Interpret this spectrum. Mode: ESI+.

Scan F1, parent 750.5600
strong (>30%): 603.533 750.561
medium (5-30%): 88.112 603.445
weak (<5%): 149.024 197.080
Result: Fragments with one fitting formula: 88.112 C5H14N+. Formula candidates: C40H81NO9P+, score 0.26. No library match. RT 9.4 min.

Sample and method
Method: QTOF positive mode
Run type: pooled QC
Dataset: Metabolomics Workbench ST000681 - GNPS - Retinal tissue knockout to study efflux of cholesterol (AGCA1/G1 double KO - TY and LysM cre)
